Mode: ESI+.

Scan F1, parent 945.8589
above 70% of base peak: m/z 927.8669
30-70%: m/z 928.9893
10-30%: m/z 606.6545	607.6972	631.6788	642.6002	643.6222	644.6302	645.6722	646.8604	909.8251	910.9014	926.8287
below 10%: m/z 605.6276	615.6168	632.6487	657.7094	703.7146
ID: Tentative composition C59H113N2O6+. This ion alone may not settle the call. RT 4311 s.

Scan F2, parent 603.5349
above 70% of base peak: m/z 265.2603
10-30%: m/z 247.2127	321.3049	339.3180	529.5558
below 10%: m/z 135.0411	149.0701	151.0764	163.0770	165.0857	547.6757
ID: Ion formula C39H71O4+; adduct and structure open. A better scan would help confirm this. Much of the strong signal is not assigned to this ion. RT 4313 s.

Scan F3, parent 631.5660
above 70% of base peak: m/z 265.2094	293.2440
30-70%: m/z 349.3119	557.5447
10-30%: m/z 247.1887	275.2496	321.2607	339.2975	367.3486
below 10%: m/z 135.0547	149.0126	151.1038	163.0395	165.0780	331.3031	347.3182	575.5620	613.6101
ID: Ion formula C41H75O4+; adduct and structure open. A better scan would help confirm this. RT 4317 s.

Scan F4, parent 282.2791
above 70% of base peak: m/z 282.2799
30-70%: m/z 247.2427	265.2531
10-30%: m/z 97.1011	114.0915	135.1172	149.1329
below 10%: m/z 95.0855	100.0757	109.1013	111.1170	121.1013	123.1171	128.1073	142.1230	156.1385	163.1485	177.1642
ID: Tentatively the lipid FA 18:1 amide (C18H35NO, [M+H]+). RT 4321 s.
Fragment ions: 282.2799: C18H36NO+ (precursor); 265.2531: C18H33O+; 247.2427: C18H31+; 156.1385: C9H18NO+; 149.1329: C11H17+; 142.1230: C8H16NO+; 135.1172: C10H15+; 128.1073: C7H14NO+; 123.1171: C9H15+; 121.1013: C9H13+; 114.0915: C6H12NO+; 111.1170: C8H15+; 109.1013: C8H13+; 100.0757: C5H10NO+; 97.1011: C7H13+; 95.0855: C7H11+

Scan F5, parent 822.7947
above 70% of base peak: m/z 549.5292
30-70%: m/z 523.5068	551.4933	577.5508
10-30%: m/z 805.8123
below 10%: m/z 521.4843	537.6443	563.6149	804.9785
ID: Tentative composition C52H104NO5+. A better scan would help confirm this. RT 4322 s.

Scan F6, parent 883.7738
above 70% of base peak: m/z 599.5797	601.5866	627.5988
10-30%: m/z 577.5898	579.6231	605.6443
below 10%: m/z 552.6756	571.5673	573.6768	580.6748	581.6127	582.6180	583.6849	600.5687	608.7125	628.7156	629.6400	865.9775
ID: Ion formula C55H104NaO6+; adduct and structure open. A better scan would help confirm this. RT 4323 s.

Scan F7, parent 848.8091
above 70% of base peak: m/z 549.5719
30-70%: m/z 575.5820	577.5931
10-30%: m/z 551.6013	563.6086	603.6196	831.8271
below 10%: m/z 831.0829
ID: Tentative composition C54H106NO5+. A better scan would help confirm this. RT 4324 s.

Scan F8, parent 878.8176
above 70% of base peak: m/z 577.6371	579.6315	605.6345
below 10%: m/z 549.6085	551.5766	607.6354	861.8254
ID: Tentative composition C55H108NO6+. A better scan would help confirm this. RT 4325 s.

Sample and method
Organism or sample type: Homo sapiens
Acquired on: LTQ Orbitrap Velos
Material: Calu-3 2B4 cells
Method: lipidomics, positive mode
Treatment: mock infection
Time: 12 hours
Data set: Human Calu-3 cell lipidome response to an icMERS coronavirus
